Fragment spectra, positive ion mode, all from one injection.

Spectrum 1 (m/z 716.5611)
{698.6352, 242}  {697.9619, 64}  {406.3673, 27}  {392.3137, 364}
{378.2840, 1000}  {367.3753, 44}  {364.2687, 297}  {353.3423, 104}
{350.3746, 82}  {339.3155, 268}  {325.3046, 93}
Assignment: Tentative composition C40H79NO7P+. This scan alone may not settle the call. It comes off at 22.8 min.

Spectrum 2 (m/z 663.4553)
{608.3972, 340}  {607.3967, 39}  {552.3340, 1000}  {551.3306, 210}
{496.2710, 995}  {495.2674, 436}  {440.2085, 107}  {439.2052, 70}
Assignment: [M+H]+ of C42H63O4P, probably Tris(2,4-di-tert-butylphenyl)phosphate, CC(C)(C)c1ccc(OP(=O)(Oc2ccc(C(C)(C)C)cc2C(C)(C)C)Oc2ccc(C(C)(C)C)cc2C(C)(C)C)c(C(C)(C)C)c1. It comes off at 22.8 min.

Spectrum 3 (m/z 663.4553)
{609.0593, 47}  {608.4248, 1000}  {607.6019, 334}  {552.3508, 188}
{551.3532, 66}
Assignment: The ion is C42H64O4P+. This scan alone may not settle the call. It comes off at 22.8 min.

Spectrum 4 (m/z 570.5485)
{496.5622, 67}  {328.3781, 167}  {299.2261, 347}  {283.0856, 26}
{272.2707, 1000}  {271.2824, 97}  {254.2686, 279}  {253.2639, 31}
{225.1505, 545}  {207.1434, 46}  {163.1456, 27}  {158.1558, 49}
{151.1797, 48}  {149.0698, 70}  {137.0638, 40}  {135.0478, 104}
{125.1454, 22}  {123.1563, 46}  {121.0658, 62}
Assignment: Tentative composition C35H72NO4+. This scan alone may not settle the call. It comes off at 22.9 min.

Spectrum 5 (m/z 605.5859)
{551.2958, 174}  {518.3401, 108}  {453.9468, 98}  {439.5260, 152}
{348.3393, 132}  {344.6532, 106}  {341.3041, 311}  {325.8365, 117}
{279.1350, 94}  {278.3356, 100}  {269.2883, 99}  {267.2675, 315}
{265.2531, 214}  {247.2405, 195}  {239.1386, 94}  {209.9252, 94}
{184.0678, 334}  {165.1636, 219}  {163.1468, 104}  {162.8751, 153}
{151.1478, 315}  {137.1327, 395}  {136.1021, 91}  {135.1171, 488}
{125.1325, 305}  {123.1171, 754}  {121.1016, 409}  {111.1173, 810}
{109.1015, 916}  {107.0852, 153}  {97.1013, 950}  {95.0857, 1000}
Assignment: Fragments with one fitting formula: 137.1327 C10H17+, 135.1171 C10H15+, 125.1325 C9H17+, 123.1171 C9H15+, 121.1016 C9H13+, 111.1173 C8H15+, 109.1015 C8H13+, 97.1013 C7H13+, 95.0857 C7H11+. Tentative formulas, best first: C40H77O3+ (62% of fragment height). It comes off at 22.9 min.

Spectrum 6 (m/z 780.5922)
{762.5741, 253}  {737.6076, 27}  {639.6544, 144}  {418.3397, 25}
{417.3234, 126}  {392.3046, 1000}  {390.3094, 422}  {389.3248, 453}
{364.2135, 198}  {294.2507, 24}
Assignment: Tentative composition C45H83NO7P+. This scan alone may not settle the call. It comes off at 22.9 min.

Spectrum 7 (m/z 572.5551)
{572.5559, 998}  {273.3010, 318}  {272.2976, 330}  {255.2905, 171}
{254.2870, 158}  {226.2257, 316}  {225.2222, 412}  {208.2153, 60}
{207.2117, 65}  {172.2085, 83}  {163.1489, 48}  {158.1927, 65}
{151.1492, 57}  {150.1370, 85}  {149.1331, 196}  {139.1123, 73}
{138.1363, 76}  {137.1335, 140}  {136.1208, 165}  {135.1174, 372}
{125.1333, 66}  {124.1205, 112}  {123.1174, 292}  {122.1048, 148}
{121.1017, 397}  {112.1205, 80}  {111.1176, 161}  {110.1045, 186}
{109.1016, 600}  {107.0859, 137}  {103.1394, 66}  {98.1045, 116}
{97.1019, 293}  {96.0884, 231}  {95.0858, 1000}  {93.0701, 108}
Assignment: Fragments with one fitting formula: 151.1492 C11H19+, 149.1331 C11H17+, 139.1123 C9H15O+, 137.1335 C10H17+, 135.1174 C10H15+, 125.1333 C9H17+, 123.1174 C9H15+, 121.1017 C9H13+, 111.1176 C8H15+, 109.1016 C8H13+, 107.0859 C8H11+, 97.1019 C7H13+, 95.0858 C7H11+, 93.0701 C7H9+. It comes off at 22.9 min.

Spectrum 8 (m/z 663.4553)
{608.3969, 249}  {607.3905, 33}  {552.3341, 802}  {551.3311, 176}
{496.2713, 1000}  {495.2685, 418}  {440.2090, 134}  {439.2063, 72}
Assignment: [M+H]+ of C42H63O4P, probably Tris(2,4-di-tert-butylphenyl)phosphate, CC(C)(C)c1ccc(OP(=O)(Oc2ccc(C(C)(C)C)cc2C(C)(C)C)Oc2ccc(C(C)(C)C)cc2C(C)(C)C)c(C(C)(C)C)c1. It comes off at 23.0 min.

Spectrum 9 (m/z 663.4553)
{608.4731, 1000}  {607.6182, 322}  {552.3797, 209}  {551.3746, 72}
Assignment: The ion is C42H64O4P+. This scan alone may not settle the call. Some main peaks are unassigned, so the spectrum may be mixed. It comes off at 23.0 min.

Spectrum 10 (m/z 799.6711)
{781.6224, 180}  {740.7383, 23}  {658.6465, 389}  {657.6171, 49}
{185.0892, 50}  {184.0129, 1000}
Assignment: The ion is C46H92N2O6P+. It comes off at 23.0 min.

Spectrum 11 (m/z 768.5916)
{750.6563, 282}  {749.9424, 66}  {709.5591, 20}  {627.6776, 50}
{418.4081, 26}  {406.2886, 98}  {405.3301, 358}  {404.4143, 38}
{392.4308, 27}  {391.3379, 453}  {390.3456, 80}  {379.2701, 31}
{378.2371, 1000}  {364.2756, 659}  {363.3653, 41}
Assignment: A weak lead: PC 36:2, C44H84NO8P, [M+H-H2O]+. (p = 0.54). It comes off at 23.1 min.
Peak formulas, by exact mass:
391.3379 C29H43+

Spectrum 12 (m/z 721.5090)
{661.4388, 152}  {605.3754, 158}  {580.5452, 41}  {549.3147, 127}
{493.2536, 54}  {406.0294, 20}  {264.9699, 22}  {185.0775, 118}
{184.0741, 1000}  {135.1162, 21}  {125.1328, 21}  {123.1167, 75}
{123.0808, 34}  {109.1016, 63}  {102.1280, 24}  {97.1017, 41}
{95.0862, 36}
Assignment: Fragments with one fitting formula: 123.1167 C9H15+, 109.1016 C8H13+. It comes off at 23.1 min.

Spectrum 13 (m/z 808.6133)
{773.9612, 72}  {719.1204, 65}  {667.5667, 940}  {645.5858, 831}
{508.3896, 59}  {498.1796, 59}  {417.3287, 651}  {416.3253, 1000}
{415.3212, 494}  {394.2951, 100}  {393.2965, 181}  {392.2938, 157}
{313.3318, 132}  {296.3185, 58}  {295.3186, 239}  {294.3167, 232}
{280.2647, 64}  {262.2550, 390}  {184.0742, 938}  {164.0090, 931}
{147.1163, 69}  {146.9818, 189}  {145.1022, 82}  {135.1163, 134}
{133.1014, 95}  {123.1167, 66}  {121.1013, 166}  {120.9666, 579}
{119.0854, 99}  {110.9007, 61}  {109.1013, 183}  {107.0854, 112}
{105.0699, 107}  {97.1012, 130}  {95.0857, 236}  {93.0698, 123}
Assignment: Fragments with one fitting formula: 145.1022 C11H13+, 133.1014 C10H13+, 123.1167 C9H15+, 121.1013 C9H13+, 119.0854 C9H11+, 109.1013 C8H13+, 107.0854 C8H11+, 105.0699 C8H9+, 97.1012 C7H13+, 95.0857 C7H11+, 93.0698 C7H9+. It comes off at 23.1 min.

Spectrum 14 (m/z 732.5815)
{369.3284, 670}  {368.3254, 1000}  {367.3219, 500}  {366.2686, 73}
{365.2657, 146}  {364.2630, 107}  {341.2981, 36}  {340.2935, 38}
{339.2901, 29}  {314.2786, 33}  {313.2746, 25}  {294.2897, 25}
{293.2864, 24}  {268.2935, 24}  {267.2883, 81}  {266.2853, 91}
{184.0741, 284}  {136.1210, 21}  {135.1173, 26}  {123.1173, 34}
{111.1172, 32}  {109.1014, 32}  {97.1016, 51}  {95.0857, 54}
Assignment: Tentative composition C41H81NO7P+. The selected precursor is its M+2 isotope peak. (p = 0.81). It comes off at 23.1 min.

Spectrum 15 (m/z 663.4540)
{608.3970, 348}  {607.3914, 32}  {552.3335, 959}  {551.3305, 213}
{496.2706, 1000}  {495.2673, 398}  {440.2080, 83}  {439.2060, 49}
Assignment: [M+H]+ of C42H63O4P, probably Tris(2,4-di-tert-butylphenyl)phosphate, CC(C)(C)c1ccc(OP(=O)(Oc2ccc(C(C)(C)C)cc2C(C)(C)C)Oc2ccc(C(C)(C)C)cc2C(C)(C)C)c(C(C)(C)C)c1. It comes off at 23.2 min.

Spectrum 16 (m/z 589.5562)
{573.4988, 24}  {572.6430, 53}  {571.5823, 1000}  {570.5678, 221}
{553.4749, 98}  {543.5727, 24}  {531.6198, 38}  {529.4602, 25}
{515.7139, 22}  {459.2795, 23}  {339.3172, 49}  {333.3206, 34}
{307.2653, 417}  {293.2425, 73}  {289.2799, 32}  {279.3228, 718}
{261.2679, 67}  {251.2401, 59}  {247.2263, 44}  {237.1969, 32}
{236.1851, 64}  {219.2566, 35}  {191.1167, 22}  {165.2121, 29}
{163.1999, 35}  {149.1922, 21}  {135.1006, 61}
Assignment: The ion is C39H73O3+. This scan alone may not settle the call. Some main peaks are unassigned, so the spectrum may be mixed. It comes off at 23.2 min.

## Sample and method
Source: Homo sapiens
Mass spectrometer: LTQ Orbitrap Velos
Preparation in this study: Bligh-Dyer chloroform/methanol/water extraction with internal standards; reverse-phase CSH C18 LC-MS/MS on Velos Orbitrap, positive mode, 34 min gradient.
Strain: HEK293T-ACE2
Treatment: SARS-CoV-2 infection (USA-WA1/2020)
Material: cells
Time: 24 h
Data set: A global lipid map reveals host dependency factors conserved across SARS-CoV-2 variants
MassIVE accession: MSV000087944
